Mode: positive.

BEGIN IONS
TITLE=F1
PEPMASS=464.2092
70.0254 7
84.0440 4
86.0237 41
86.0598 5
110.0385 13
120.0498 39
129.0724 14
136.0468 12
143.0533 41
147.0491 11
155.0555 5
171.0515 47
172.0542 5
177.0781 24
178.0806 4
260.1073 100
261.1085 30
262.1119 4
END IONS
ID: Low-mass fragments fit 86.0598 C4H8NO+, 86.0237 C3H4NO2+. Retention 1.5 min.

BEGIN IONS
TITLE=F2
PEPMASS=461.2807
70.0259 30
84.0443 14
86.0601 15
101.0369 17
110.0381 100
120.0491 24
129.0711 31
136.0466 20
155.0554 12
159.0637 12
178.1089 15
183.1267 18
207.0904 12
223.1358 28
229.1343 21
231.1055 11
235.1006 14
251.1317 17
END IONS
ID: Low-mass fragments fit 86.0601 C4H8NO+, 84.0443 C4H6NO+. Retention 4.3 min.

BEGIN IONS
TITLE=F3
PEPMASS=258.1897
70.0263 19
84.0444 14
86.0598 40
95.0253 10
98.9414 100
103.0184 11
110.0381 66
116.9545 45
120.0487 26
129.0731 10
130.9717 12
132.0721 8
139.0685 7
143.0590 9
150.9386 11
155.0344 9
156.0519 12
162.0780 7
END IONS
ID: Low-mass fragments fit 86.0598 C4H8NO+, 84.0444 C4H6NO+. Retention 4.4 min.

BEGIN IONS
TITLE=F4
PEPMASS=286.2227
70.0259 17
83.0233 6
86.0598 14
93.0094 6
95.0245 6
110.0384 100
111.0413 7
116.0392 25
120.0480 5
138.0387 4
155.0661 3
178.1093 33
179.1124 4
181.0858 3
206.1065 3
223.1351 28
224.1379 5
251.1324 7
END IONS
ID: Low-mass fragments fit 86.0598 C4H8NO+, 83.0233 C3H3N2O+. Retention 4.9 min.

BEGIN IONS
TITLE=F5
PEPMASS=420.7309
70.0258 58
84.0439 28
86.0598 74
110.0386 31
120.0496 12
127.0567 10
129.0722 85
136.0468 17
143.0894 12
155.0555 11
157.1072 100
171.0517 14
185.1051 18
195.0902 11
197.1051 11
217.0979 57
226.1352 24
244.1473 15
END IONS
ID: Low-mass fragments fit 86.0598 C4H8NO+, 84.0439 C4H6NO+. Commonly read as 84.0439 (glutamate or glutamine fragment), though other structures fit. Retention 2.2 min.

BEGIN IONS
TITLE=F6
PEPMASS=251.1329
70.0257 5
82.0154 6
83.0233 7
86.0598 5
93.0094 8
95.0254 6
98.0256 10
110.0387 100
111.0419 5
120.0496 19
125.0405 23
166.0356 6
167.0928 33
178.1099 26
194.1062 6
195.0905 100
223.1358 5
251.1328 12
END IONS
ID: Low-mass fragments fit 86.0598 C4H8NO+. Retention 0.4 min.

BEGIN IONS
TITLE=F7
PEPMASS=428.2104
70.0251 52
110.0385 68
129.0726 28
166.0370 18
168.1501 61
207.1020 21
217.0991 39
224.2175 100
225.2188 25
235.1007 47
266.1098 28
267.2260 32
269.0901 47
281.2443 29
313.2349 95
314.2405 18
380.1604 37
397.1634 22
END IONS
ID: No confident match or formula. Retention 4.8 min.

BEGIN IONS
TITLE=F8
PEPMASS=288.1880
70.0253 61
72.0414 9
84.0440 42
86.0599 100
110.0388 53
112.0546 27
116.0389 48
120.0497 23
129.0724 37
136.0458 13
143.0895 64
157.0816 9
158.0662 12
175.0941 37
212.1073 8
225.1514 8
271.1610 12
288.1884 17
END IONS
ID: Precursor loses NH3 to 271.1610. Low-mass fragments fit 86.0599 C4H8NO+, 84.0440 C4H6NO+. Commonly read as 84.0440 (glutamate or glutamine fragment), though other structures fit. Retention 1.2 min.

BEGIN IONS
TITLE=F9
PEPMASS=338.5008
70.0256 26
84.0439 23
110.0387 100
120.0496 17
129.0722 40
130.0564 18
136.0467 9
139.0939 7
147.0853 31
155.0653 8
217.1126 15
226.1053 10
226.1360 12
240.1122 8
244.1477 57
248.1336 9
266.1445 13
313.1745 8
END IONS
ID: Low-mass fragments fit 84.0439 C4H6NO+. Commonly read as 84.0439 (glutamate or glutamine fragment), though other structures fit. Retention 1.5 min.

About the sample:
MS platform: impact HD
This injection: time: 48 h; medium: BHI; run type: medium control
Project: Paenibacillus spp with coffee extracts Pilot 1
